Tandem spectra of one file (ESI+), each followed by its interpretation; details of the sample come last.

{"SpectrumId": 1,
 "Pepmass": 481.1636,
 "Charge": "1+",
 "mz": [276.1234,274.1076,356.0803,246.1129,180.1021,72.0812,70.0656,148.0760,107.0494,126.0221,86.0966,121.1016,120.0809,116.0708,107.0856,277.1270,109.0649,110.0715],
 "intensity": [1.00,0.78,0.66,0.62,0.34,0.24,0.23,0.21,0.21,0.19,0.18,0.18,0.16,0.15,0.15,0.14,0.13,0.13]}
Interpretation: Low-mass fragments fit 120.0809 C8H10N+, 116.0708 C5H10NO2+, 110.0715 C5H8N3+, 109.0649 C7H9O+, 107.0856 C8H11+, 107.0494 C7H7O+, 86.0966 C5H12N+, 72.0812 C4H10N+, 70.0656 C4H8N+. Candidate ion formulas, none certain: C16H30N6O7PS+ 0.12. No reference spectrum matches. Eluted at 174 s.

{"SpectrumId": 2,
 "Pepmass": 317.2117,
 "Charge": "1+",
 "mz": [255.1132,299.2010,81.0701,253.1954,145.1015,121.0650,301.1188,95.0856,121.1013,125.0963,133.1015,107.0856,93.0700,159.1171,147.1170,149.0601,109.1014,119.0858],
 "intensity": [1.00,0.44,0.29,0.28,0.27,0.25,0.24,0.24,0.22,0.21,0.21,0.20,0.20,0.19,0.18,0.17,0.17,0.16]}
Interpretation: Mass differences fit H2O to 299.2010, CH2O2 + H2O to 253.1954. Low-mass fragments fit 159.1171 C12H15+, 147.1170 C11H15+, 145.1015 C11H13+, 133.1015 C10H13+, 125.0963 C8H13O+, 121.0650 C8H9O+, 119.0858 C9H11+, 109.1014 C8H13+, 107.0856 C8H11+, 95.0856 C7H11+, 93.0700 C7H9+, 81.0701 C6H9+. No formula scored well. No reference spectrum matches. Eluted at 180 s.

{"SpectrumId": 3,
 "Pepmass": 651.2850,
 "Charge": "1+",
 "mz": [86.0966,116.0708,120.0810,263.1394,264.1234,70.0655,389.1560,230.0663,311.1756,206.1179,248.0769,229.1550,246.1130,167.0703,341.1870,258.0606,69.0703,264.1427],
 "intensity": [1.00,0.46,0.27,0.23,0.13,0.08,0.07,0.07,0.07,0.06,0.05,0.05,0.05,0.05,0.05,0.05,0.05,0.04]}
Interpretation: Low-mass fragments fit 120.0810 C8H10N+, 116.0708 C5H10NO2+, 86.0966 C5H12N+, 70.0655 C4H8N+. No formula scored well. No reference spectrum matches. Eluted at 188 s.

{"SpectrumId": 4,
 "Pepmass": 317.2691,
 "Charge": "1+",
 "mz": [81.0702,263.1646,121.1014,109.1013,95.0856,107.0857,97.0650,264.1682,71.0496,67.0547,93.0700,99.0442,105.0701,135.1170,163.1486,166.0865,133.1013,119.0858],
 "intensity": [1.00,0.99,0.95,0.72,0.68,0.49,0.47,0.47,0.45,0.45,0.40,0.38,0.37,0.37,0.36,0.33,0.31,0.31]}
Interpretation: Low-mass fragments fit 109.1013 C8H13+, 107.0857 C8H11+, 105.0701 C8H9+, 99.0442 C5H7O2+, 97.0650 C6H9O+, 95.0856 C7H11+, 93.0700 C7H9+, 81.0702 C6H9+, 71.0496 C4H7O+, 67.0547 C5H7+. No formula scored well. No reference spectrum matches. Eluted at 194 s.

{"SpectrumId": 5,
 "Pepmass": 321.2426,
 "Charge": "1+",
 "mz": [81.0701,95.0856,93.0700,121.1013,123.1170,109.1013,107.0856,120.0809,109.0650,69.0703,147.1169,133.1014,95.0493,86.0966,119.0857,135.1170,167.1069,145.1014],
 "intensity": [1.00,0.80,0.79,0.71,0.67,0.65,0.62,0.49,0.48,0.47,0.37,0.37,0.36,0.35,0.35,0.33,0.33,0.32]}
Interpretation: Low-mass fragments fit 167.1069 C10H15O2+, 147.1169 C11H15+, 145.1014 C11H13+, 135.1170 C10H15+, 133.1014 C10H13+, 123.1170 C9H15+, 120.0809 C8H10N+, 119.0857 C9H11+, 109.1013 C8H13+, 109.0650 C7H9O+, 107.0856 C8H11+, 95.0856 C7H11+, 95.0493 C6H7O+, 93.0700 C7H9+, 86.0966 C5H12N+, 81.0701 C6H9+, 69.0703 C5H9+. No formula scored well. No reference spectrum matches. Eluted at 197 s.

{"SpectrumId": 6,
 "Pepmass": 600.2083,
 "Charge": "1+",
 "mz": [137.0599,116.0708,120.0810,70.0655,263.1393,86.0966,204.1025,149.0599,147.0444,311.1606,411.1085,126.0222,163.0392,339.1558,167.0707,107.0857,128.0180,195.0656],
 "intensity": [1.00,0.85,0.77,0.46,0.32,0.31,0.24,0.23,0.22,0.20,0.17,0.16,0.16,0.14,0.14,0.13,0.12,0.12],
 "assignment": ["C8H9O2+","","","","","","C12H14NO2+","C9H9O2+","C9H7O2+","","C22H19O8+ (loss of C8H15NO4)","","C9H7O3+","","C9H11O3+","C8H11+","","C10H11O4+"]}
Interpretation: Composition C30H34NO12+; not identified further. A better scan would help confirm this. Eluted at 200 s.

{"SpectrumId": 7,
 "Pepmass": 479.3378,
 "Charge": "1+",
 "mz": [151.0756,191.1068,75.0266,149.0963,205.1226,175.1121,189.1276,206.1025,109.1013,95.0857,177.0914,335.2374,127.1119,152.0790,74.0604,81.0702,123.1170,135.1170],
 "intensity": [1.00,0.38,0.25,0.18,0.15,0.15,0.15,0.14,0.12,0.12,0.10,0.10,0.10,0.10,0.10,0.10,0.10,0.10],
 "assignment": ["C9H11O2+","C12H15O2+","","C10H13O+","C13H17O2+","C12H15O+","C13H17O+","","C8H13+","C7H11+","C11H13O2+","","C8H15O+","","","C6H9+","C9H15+","C10H15+"]}
Interpretation: C28H47O6+; most likely C28H46O6 as [M+H]+. No structure assigned. Eluted at 256 s.

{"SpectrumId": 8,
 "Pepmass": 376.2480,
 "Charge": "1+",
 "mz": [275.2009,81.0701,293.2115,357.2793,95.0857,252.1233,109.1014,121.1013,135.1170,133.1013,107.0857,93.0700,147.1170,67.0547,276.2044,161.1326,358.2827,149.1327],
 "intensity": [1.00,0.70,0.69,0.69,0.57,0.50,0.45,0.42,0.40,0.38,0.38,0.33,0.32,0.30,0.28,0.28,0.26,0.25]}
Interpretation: Low-mass fragments fit 161.1326 C12H17+, 149.1327 C11H17+, 147.1170 C11H15+, 135.1170 C10H15+, 133.1013 C10H13+, 109.1014 C8H13+, 107.0857 C8H11+, 95.0857 C7H11+, 93.0700 C7H9+, 81.0701 C6H9+, 67.0547 C5H7+. Candidate ion formulas, none certain: C22H34NO4+ 0.34. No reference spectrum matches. Eluted at 287 s.

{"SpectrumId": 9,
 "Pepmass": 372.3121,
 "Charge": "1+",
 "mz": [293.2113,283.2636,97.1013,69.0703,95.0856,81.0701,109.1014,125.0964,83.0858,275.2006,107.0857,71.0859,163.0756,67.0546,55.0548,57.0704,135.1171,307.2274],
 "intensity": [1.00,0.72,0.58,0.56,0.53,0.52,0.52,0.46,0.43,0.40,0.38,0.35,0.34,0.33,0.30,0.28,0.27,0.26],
 "assignment": ["","C18H35O2+ (loss of C3H7NO2)","C7H13+","C5H9+","C7H11+","C6H9+","C8H13+","C8H13O+","C6H11+","","C8H11+","C5H11+","C10H11O2+","C5H7+","C4H7+","C4H9+","C10H15+",""]}
Interpretation: Composition C21H42NO4+; not identified further. Eluted at 327 s.

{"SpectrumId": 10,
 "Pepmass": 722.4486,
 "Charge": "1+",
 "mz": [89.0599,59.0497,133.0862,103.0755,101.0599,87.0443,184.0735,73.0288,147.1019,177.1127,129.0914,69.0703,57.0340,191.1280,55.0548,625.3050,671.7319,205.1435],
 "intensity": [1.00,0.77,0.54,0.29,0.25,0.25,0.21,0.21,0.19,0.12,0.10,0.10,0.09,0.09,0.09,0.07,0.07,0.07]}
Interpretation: Candidate ion formulas, none certain: C39H64NO11+ 0.66. If C39H64NO11+: assigned ions: 205.1435 C10H21O4+, 191.1280 C9H19O4+, 147.1019 C7H15O3+, 129.0914 C7H13O2+, 103.0755 C5H11O2+, 101.0599 C5H9O2+, 87.0443 C4H7O2+, 73.0288 C3H5O2+, 69.0703 C5H9+, 59.0497 C3H7O+, 57.0340 C3H5O+, 55.0548 C4H7+. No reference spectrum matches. Eluted at 345 s.

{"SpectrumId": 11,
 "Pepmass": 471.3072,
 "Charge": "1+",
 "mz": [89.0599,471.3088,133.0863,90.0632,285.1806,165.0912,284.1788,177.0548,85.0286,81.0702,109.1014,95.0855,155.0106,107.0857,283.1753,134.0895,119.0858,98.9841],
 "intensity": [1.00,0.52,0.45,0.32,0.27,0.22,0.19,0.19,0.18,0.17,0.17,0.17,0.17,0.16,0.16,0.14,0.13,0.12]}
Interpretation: Low-mass fragments fit 165.0912 C10H13O2+, 133.0863 C6H13O3+, 119.0858 C9H11+, 109.1014 C8H13+, 107.0857 C8H11+, 95.0855 C7H11+, 89.0599 C4H9O2+, 85.0286 C4H5O2+, 81.0702 C6H9+. No formula scored well. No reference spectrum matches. Eluted at 348 s.

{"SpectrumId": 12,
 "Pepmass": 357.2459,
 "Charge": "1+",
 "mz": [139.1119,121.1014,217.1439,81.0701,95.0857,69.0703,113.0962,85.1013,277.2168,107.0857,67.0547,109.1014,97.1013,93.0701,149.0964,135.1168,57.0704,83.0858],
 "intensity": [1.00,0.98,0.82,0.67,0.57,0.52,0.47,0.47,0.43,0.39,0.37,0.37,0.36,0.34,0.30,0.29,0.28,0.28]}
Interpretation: Low-mass fragments fit 149.0964 C10H13O+, 139.1119 C9H15O+, 135.1168 C10H15+, 113.0962 C7H13O+, 109.1014 C8H13+, 107.0857 C8H11+, 97.1013 C7H13+, 95.0857 C7H11+, 93.0701 C7H9+, 85.1013 C6H13+, 83.0858 C6H11+, 81.0701 C6H9+, 69.0703 C5H9+, 67.0547 C5H7+, 57.0704 C4H9+. No formula scored well. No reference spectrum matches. Eluted at 361 s.

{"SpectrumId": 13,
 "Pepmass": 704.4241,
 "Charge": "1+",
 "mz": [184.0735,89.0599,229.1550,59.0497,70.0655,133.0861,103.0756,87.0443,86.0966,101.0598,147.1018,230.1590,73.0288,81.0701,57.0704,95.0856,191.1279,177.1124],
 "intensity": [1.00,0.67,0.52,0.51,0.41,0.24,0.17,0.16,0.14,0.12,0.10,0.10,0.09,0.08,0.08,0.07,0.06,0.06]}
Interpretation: Low-mass fragments fit 147.1018 C7H15O3+, 133.0861 C6H13O3+, 103.0756 C5H11O2+, 101.0598 C5H9O2+, 95.0856 C7H11+, 89.0599 C4H9O2+, 87.0443 C4H7O2+, 86.0966 C5H12N+, 81.0701 C6H9+, 73.0288 C3H5O2+, 70.0655 C4H8N+, 59.0497 C3H7O+, 57.0704 C4H9+. No formula scored well. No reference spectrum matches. Eluted at 364 s.

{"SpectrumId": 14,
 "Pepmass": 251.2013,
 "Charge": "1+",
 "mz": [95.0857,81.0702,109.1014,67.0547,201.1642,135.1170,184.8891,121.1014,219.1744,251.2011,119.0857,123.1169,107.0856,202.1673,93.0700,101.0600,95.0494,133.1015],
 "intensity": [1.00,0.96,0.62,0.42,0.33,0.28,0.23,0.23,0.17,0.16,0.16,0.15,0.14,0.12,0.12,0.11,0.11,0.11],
 "assignment": ["C7H11+ (loss of C9H16O2)","C6H9+ (loss of C10H18O2)","C8H13+ (loss of C8H14O2)","C5H7+ (loss of C11H20O2)","C15H21+ (loss of CH6O2)","C10H15+ (loss of C6H12O2)","","","C15H23O+ (loss of CH4O)","precursor","C9H11+ (loss of C7H16O2)","C9H15+ (loss of C7H12O2)","C8H11+ (loss of C8H16O2)","","C7H9+ (loss of C9H18O2)","C5H9O2+ (loss of C11H18)","C6H7O+ (loss of C10H20O)","C10H13+ (loss of C6H14O2)"]}
Interpretation: Tentatively the lipid FA 15:3 methyl ester (C16H26O2, [M+H]+). Eluted at 371 s.

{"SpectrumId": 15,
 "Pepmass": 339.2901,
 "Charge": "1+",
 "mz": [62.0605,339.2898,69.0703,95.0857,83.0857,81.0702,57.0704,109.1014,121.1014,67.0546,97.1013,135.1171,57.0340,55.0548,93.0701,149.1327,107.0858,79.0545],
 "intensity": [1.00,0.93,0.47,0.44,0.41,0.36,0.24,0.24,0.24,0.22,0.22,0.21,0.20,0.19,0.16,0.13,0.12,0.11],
 "assignment": ["","precursor","C5H9+","C7H11+","C6H11+","C6H9+","C4H9+","C8H13+","","C5H7+","C7H13+","C10H15+","C3H5O+","C4H7+","C7H9+","C11H17+ (loss of C10H22O3)","C8H11+","C6H7+"]}
Interpretation: Composition C21H39O3+; not identified further. Class: Glycerolipids. Eluted at 387 s.

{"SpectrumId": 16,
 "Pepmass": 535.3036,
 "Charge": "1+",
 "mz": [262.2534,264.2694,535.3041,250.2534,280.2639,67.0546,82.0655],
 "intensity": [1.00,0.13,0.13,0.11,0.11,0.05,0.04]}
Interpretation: Ion formula probably C31H44NaO6+. This ion alone may not settle the call. Much of the strong signal is not assigned to this ion. Eluted at 394 s.

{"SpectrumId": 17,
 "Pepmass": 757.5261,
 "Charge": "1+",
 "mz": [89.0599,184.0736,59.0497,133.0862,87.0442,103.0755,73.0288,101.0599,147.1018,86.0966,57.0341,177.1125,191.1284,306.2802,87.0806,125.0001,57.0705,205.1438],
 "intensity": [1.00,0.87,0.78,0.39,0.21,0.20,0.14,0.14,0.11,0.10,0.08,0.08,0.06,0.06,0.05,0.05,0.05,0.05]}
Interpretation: Low-mass fragments fit 147.1018 C7H15O3+, 133.0862 C6H13O3+, 103.0755 C5H11O2+, 101.0599 C5H9O2+, 89.0599 C4H9O2+, 87.0806 C5H11O+, 87.0442 C4H7O2+, 86.0966 C5H12N+, 73.0288 C3H5O2+, 59.0497 C3H7O+. No formula scored well. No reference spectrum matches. Eluted at 397 s.

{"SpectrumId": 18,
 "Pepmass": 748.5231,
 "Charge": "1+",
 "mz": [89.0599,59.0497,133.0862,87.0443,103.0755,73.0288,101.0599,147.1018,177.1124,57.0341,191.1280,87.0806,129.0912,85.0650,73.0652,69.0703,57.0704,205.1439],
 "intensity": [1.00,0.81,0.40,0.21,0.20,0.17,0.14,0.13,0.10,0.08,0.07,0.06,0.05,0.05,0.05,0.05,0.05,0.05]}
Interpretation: Low-mass fragments fit 147.1018 C7H15O3+, 133.0862 C6H13O3+, 129.0912 C7H13O2+, 103.0755 C5H11O2+, 101.0599 C5H9O2+, 89.0599 C4H9O2+, 87.0806 C5H11O+, 87.0443 C4H7O2+, 85.0650 C5H9O+, 73.0652 C4H9O+, 73.0288 C3H5O2+, 59.0497 C3H7O+. Candidate ion formulas, none certain: C39H74NO12+ 0.15. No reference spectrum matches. Eluted at 400 s.

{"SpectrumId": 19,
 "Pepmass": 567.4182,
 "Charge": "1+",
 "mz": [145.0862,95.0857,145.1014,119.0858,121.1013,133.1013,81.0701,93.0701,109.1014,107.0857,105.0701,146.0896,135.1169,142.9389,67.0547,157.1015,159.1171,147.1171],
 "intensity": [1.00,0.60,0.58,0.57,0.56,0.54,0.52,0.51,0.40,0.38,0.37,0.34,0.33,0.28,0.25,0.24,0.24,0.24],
 "assignment": ["","C7H11+","C11H13+","C9H11+","","C10H13+","C6H9+","C7H9+","C8H13+","C8H11+","C8H9+","","C10H15+","","C5H7+","C12H13+","C12H15+","C11H15+"]}
Interpretation: Composition C40H55O2+; not identified further. Eluted at 407 s.

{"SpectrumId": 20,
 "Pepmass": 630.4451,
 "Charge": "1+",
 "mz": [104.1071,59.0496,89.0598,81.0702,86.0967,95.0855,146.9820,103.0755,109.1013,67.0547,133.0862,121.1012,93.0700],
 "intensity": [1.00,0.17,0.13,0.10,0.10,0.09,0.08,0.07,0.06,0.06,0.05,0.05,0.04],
 "assignment": ["C5H14NO+","C3H7O+","","C6H9+","C5H12N+","C7H11+","C2H5NaO4P+","C5H11O2+","C8H13+","C5H7+","","","C7H9+"]}
Interpretation: Tentatively the lipid LPC 24:0 (C32H66NO7P, [M+Na]+). This ion alone may not settle the call. Eluted at 408 s.

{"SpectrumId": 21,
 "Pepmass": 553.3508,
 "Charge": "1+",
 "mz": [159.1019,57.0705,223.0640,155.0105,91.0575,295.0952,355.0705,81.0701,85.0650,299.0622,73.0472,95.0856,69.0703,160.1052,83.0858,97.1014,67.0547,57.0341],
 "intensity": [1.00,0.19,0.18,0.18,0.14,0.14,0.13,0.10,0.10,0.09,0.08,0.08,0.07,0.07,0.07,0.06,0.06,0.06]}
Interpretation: Low-mass fragments fit 159.1019 C8H15O3+, 97.1014 C7H13+, 95.0856 C7H11+, 85.0650 C5H9O+, 83.0858 C6H11+, 81.0701 C6H9+, 69.0703 C5H9+, 67.0547 C5H7+, 57.0341 C3H5O+. No formula scored well. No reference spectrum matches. Eluted at 408 s.

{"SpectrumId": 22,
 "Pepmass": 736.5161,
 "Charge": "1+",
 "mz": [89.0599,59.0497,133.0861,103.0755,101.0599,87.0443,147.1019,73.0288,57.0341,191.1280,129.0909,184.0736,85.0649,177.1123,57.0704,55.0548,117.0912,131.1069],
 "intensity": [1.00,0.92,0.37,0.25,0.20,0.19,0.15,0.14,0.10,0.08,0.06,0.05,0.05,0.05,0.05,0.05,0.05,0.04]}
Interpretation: Low-mass fragments fit 147.1019 C7H15O3+, 133.0861 C6H13O3+, 129.0909 C7H13O2+, 103.0755 C5H11O2+, 101.0599 C5H9O2+, 89.0599 C4H9O2+, 87.0443 C4H7O2+, 85.0649 C5H9O+, 73.0288 C3H5O2+, 59.0497 C3H7O+, 57.0341 C3H5O+. No formula scored well. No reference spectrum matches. Eluted at 428 s.

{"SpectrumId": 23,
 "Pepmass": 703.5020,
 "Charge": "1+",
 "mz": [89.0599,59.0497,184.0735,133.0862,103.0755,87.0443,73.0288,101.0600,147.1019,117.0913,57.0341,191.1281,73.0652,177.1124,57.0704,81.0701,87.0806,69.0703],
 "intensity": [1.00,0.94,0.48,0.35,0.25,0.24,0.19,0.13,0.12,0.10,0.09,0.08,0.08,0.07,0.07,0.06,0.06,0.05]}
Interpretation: Low-mass fragments fit 147.1019 C7H15O3+, 133.0862 C6H13O3+, 117.0913 C6H13O2+, 103.0755 C5H11O2+, 101.0600 C5H9O2+, 89.0599 C4H9O2+, 87.0806 C5H11O+, 87.0443 C4H7O2+, 81.0701 C6H9+, 73.0652 C4H9O+, 73.0288 C3H5O2+, 69.0703 C5H9+, 59.0497 C3H7O+, 57.0704 C4H9+, 57.0341 C3H5O+. Candidate ion formulas, none certain: C37H72N2O8P+ 0.16. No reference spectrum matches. Eluted at 430 s.

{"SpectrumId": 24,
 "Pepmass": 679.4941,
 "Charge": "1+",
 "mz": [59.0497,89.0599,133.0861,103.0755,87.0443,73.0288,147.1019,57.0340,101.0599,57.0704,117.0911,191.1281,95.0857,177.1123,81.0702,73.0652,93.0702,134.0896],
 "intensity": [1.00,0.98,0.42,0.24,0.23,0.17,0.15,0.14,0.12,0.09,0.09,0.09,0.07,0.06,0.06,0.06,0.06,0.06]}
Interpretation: Low-mass fragments fit 147.1019 C7H15O3+, 133.0861 C6H13O3+, 117.0911 C6H13O2+, 103.0755 C5H11O2+, 101.0599 C5H9O2+, 95.0857 C7H11+, 93.0702 C7H9+, 89.0599 C4H9O2+, 87.0443 C4H7O2+, 81.0702 C6H9+, 73.0652 C4H9O+, 73.0288 C3H5O2+, 59.0497 C3H7O+, 57.0704 C4H9+, 57.0340 C3H5O+. No formula scored well. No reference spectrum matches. Eluted at 430 s.

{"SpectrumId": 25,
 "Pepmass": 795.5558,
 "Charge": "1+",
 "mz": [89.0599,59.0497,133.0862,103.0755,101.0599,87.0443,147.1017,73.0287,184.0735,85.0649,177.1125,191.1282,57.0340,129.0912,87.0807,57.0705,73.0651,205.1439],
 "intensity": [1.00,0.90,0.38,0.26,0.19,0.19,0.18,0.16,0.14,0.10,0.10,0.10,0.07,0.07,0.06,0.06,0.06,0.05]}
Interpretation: Low-mass fragments fit 147.1017 C7H15O3+, 133.0862 C6H13O3+, 129.0912 C7H13O2+, 103.0755 C5H11O2+, 101.0599 C5H9O2+, 89.0599 C4H9O2+, 87.0807 C5H11O+, 87.0443 C4H7O2+, 85.0649 C5H9O+, 73.0651 C4H9O+, 73.0287 C3H5O2+, 59.0497 C3H7O+, 57.0705 C4H9+, 57.0340 C3H5O+. No formula scored well. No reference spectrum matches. Eluted at 430 s.

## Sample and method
Organism or sample type: Mus musculus
Instrument: Q Exactive
This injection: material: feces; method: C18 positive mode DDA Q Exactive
Title: Maternal Infant Mouse Antibiotics
